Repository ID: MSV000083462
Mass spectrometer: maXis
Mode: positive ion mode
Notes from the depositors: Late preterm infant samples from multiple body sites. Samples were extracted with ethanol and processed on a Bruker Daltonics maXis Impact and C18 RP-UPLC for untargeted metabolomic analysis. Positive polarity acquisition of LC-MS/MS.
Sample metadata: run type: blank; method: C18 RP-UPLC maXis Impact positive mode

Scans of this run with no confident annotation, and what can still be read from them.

{"Title": 1, "RetentionTimeS": 460, "Pepmass": 489.2270, "ions": [[83.0489, 3], [105.0700, 100, "C8H9+"], [106.0735, 8], [111.0449, 4], [119.0490, 11, "C8H7O+"], [121.0658, 6, "C8H9O+"], [129.0543, 3], [249.1121, 9, "C14H17O4+"], [487.3604, 100]]}
-> Ion formula probably C30H33O6+. Another ion of the same compound would help confirm this.

{"Title": 2, "RetentionTimeS": 461, "Pepmass": 506.2536, "ions": [[83.0507, 6, "C5H7O+"], [105.0701, 100, "C8H9+"], [106.0739, 9], [119.0495, 19, "C8H7O+"], [121.0652, 11, "C8H9O+"], [129.0559, 6, "C6H9O3+"], [249.1113, 40, "C14H17O4+"], [250.1149, 5], [337.1056, 4, "C20H17O5+"], [391.0894, 4]]}
-> [M+NH4]+ of C30H32O6; a weak lead is Cc1ccc(C2OCC(C3OC(c4ccc(C)cc4)OC4COC(c5ccc(C)cc5)OC43)O2)cc1 or something close to it.
Chance of each structure for C30H32O6 [M+NH4]+: Cc1ccc(C2OCC(C3OC(c4ccc(C)cc4)OC4COC(c5ccc(C)cc5)OC43)O2)cc1 0.19; not listed 0.81

{"Title": 3, "RetentionTimeS": 463, "Pepmass": 343.1543, "ions": [[105.0333, 98, "C7H5O+"], [106.0385, 6], [149.0619, 4, "C9H9O2+"], [163.0744, 100, "C10H11O2+"], [164.0778, 13], [197.0094, 3]]}
-> [M+H]+ of C20H22O5; best candidate, uncertain: Di(propylene glycol) dibenzoate, CC(COCC(C)OC(=O)c1ccccc1)OC(=O)c1ccccc1. Class: Benzene and substituted derivatives.
Chance of each structure for C20H22O5 [M+H]+: Di(propylene glycol) dibenzoate, CC(COCC(C)OC(=O)c1ccccc1)OC(=O)c1ccccc1 0.61; 2-(2-benzoyloxypropoxy)propyl benzoate, CC(COC(=O)c1ccccc1)OCC(C)OC(=O)c1ccccc1 0.11; 3-(3-benzoyloxypropoxy)propyl benzoate, O=C(OCCCOCCCOC(=O)c1ccccc1)c1ccccc1 0.10; 2-(1-benzoyloxypropan-2-yloxy)propyl benzoate, CC(COC(=O)c1ccccc1)OC(C)COC(=O)c1ccccc1 0.09; not listed 0.09

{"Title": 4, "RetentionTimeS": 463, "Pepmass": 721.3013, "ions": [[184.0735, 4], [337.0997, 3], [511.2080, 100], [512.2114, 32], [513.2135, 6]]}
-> Tentative formulas, best first: C36H49O15+ (score 0.09, explains 100%). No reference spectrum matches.

{"Title": 5, "RetentionTimeS": 465, "Pepmass": 540.4278, "ions": [[102.0921, 9, "C5H12NO+"], [123.1159, 17, "C9H15+"], [283.2625, 30, "C18H35O2+"], [284.2630, 4], [340.2703, 4], [340.3208, 100, "C21H42NO2+"], [341.3243, 26], [366.3384, 6, "C23H44NO2+"], [540.4295, 29, "C31H58NO6+ (precursor)"]]}
-> C31H58NO6+; most likely C31H57NO6 as [M+H]+. No structure assigned. Class: Fatty Acyls.
Chance of each structure for C31H57NO6 [M+H]+: CCCCCCCCCCCCCCCC(=O)OCCN1C(C)(C)CC(OC(=O)CCC(=O)O)CC1(C)C (in silico) 0.23; not listed 0.77

{"Title": 6, "RetentionTimeS": 468, "Pepmass": 256.2630, "ions": [[88.0767, 13, "C4H10NO+"], [102.0930, 10, "C5H12NO+"], [215.0224, 4], [256.2629, 100, "C16H34NO+ (precursor)"]]}
-> [M+H]+ of C16H33NO; a weak lead is Palmitamide, CCCCCCCCCCCCCCCC(N)=O or something close to it.
Chance of each structure for C16H33NO [M+H]+: Palmitamide, CCCCCCCCCCCCCCCC(N)=O 0.36; N-(12-methyltridecyl)acetamide, CC(=O)NCCCCCCCCCCCC(C)C 0.07; N-tetradecylacetamide, CCCCCCCCCCCCCCNC(C)=O 0.07; N-methylpentadecanamide, CCCCCCCCCCCCCCC(=O)NC 0.03; not listed 0.47

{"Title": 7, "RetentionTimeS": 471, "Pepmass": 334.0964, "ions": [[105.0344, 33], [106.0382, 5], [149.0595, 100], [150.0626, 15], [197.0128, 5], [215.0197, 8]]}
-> Formula: undetermined. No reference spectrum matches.

{"Title": 8, "RetentionTimeS": 472, "Pepmass": 326.3776, "ions": [[105.0330, 1], [184.2059, 3, "C12H26N+"], [186.1798, 1], [186.2209, 20, "C12H28N+"], [187.2248, 2], [197.0147, 2], [215.0245, 1], [326.3780, 100, "C22H48N+ (precursor)"]]}
-> [M]+ of C22H48N; a weak lead is Didecyl-dimethylammonium, CCCCCCCCCC[N+](C)(C)CCCCCCCCCC or something close to it. Class: Organonitrogen compounds. This scan alone may not settle the call.
Chance of each structure for C22H48N [M]+: Didecyl-dimethylammonium, CCCCCCCCCC[N+](C)(C)CCCCCCCCCC 0.67; not listed 0.33

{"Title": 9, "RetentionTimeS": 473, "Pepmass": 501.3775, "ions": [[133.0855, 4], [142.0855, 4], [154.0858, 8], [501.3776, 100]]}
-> The ion is C26H54NaO7+. Another ion of the same compound would help confirm this.

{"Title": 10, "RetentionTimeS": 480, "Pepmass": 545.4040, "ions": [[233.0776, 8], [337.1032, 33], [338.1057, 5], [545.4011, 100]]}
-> Ion formula probably C28H58NaO8+. Another ion of the same compound would help confirm this.

{"Title": 11, "RetentionTimeS": 495, "Pepmass": 601.3106, "ions": [[179.0684, 9, "C8H12NaO3+"], [259.0338, 12], [315.0959, 39], [443.1784, 6, "C19H33NaO8P+"], [471.1733, 12, "C20H33NaO9P+"], [499.2466, 13], [527.2407, 12, "C24H41NaO9P+ (C4H10O lost)"], [545.2473, 17, "C24H43NaO10P+ (C4H8 lost)"], [546.2524, 6], [601.3116, 100, "C28H51NaO10P+ (precursor)"]]}
-> C28H51NaO10P+; most likely C28H51O10P as [M+Na]+. No structure assigned.

{"Title": 12, "RetentionTimeS": 495, "Pepmass": 579.3301, "ions": [[152.9938, 10, "C3H6O5P+"], [162.9805, 12, "C4H4O5P+"], [180.9889, 55, "C4H6O6P+"], [216.9887, 14, "C7H6O6P+"], [219.0038, 14, "C7H8O6P+"], [234.9981, 40, "C7H8O7P+"], [237.0509, 11, "C8H14O6P+"], [244.9855, 22, "C8H6O7P+"], [262.9940, 100, "C8H8O8P+"], [319.0577, 16]]}
-> C28H52O10P+; most likely C28H51O10P as [M+H]+. No structure assigned. This scan alone may not settle the call.
Chance of each structure for C28H51O10P [M+H]+: CCCCOC(=O)CC(C(=O)OCCCC)P(=O)(OCCCC)C(CC(=O)OCCCC)C(=O)OCCCC (in silico) 0.13; not listed 0.87

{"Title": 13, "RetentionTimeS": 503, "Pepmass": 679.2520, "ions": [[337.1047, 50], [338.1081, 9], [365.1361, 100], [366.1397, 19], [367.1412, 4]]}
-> Tentative formulas, best first: C40H39O10+ (score 0.13, explains 93%). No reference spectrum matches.

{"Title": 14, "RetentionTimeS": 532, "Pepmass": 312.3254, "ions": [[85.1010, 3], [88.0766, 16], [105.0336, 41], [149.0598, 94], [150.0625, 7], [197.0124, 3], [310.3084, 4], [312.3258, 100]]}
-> The ion is C20H42NO+. This scan alone may not settle the call.

{"Title": 15, "RetentionTimeS": 535, "Pepmass": 441.3713, "ions": [[135.1168, 6, "C10H15+"], [137.1326, 4, "C10H17+"], [149.0941, 6], [175.1467, 4, "C13H19+"], [189.1620, 4, "C14H21+"], [235.1713, 5, "C15H23O2+"], [287.2381, 6, "C20H31O+"], [438.5033, 16], [439.5042, 9], [441.3725, 100, "C30H49O2+ (precursor)"]]}
-> The ion is C30H49O2+. Class: Prenol lipids.
